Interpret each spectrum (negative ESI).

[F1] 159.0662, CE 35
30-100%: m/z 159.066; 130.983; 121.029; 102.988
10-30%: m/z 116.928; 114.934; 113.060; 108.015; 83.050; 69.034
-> The ion is C7H11O4-. This scan alone may not settle the call. Much of the strong signal is not assigned to this ion. It comes off at 12.5 min.

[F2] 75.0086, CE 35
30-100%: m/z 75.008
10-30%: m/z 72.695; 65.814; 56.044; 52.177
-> The ion is C2H3O3-. May be an in-source fragment. It comes off at 12.5 min.

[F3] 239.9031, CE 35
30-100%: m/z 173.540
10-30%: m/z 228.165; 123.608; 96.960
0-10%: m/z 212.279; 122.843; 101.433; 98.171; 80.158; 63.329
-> Likely inorganic or metal-containing ion. This scan alone may not settle the call. It comes off at 12.5 min.

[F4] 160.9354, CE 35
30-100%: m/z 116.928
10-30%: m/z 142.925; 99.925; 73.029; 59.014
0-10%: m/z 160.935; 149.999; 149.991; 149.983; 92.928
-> Likely inorganic or metal-containing ion. The spectrum may be mixed. It comes off at 12.5 min.

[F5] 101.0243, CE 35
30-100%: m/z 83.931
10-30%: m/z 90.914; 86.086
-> Ion formula probably C4H5O3-. May be an in-source fragment. The spectrum may be mixed. It comes off at 12.6 min.

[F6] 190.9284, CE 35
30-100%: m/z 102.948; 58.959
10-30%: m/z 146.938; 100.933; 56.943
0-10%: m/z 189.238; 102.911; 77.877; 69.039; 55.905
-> Likely inorganic or metal-containing ion. It comes off at 12.6 min.

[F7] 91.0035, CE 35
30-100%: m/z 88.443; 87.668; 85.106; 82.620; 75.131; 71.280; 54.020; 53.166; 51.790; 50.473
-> Ion formula probably C2H3O4-. May be an in-source fragment. Much of the strong signal is not assigned to this ion. It comes off at 12.6 min.

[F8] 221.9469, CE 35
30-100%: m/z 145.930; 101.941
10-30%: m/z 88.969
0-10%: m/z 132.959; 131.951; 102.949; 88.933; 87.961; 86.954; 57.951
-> Likely inorganic or metal-containing ion. It comes off at 12.6 min.

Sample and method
Species: Homo sapiens
Acquired on: Thermo Fusion Tribrid Orbitrap
Run details: material: colon biopsy; treatment: before FMT-AID; clinical group: ulcerative colitis; factor: Pre-FMT; chromatography: Reversed phase; ACQUITY UPLC CSH C18 (100 x 1 mm, 1.7 um)
Study: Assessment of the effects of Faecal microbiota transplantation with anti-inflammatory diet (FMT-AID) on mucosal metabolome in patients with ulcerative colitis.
